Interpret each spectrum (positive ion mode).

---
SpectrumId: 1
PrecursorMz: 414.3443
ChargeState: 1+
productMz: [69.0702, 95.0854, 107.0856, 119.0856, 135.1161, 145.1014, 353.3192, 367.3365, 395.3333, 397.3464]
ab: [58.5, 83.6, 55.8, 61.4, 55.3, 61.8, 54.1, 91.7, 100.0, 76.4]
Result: Low-mass fragments fit 145.1014 C11H13+, 135.1161 C10H15+, 119.0856 C9H11+, 107.0856 C8H11+, 95.0854 C7H11+, 69.0702 C5H9+. Observed at 433 s.

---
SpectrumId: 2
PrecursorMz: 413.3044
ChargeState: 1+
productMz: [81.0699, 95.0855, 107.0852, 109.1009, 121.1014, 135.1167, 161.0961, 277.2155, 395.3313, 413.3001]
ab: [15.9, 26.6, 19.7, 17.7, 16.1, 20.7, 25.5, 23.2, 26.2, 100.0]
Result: Low-mass fragments fit 135.1167 C10H15+, 121.1014 C9H13+, 109.1009 C8H13+, 107.0852 C8H11+, 95.0855 C7H11+, 81.0699 C6H9+. Observed at 440 s.

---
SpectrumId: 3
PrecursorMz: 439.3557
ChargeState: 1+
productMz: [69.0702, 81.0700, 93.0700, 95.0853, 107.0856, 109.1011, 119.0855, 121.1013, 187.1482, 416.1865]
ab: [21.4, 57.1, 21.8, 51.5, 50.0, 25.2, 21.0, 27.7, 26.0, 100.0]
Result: Best ion formula, uncertain: C30H47O2+. This scan alone may not settle the call. Estimated probability 0.86. Observed at 440 s.
Assigned peaks: 187.1482 C14H19+; 121.1013 C9H13+; 119.0855 C9H11+; 109.1011 C8H13+; 107.0856 C8H11+; 95.0853 C7H11+; 93.0700 C7H9+; 81.0700 C6H9+; 69.0702 C5H9+

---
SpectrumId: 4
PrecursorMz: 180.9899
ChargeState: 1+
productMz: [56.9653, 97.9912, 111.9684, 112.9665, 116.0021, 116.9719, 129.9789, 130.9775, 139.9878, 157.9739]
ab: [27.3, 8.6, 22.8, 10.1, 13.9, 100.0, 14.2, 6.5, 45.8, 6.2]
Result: Reads as inorganic or metal-containing ion. Estimated probability 0.80. Observed at 446 s.

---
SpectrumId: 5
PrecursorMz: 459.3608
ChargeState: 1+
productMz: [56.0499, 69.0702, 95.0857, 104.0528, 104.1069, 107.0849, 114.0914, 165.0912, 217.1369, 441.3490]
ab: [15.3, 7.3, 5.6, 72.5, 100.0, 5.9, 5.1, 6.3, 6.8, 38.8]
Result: Best ion formula, uncertain: C25H51N2O3S+. Estimated probability 0.69. Observed at 451 s.
Assigned peaks: 441.3490 C25H49N2O2S+ (loss of H2O); 217.1369 C10H21N2OS+; 165.0912 C10H13O2+; 114.0914 C6H12NO+; 107.0849 C8H11+; 104.1069 C5H14NO+; 104.0528 C4H10NS+; 95.0857 C7H11+; 69.0702 C5H9+; 56.0499 C3H6N+

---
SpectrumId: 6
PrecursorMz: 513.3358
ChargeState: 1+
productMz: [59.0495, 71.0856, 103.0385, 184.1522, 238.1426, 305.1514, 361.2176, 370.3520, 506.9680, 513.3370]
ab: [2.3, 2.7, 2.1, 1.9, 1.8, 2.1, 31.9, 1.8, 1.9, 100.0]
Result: Low-mass fragments fit 103.0385 C4H7O3+, 71.0856 C5H11+, 59.0495 C3H7O+. Observed at 452 s.

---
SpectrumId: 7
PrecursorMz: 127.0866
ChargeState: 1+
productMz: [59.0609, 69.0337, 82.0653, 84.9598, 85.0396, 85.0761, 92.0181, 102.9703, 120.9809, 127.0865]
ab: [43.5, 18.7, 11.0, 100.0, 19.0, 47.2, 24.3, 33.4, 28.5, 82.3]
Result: C6H11N2O+; most likely C6H10N2O as [M+H]+. No structure assigned. Observed at 455 s.

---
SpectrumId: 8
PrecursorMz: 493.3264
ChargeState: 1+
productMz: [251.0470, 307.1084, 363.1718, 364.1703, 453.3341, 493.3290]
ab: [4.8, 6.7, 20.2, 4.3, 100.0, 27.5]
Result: Ranked ion formulas (unconfirmed): C25H50O7P+, score 0.09. Observed at 457 s.

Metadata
Source: Rattus norvegicus
MS platform: maXis
Material: feces
Method: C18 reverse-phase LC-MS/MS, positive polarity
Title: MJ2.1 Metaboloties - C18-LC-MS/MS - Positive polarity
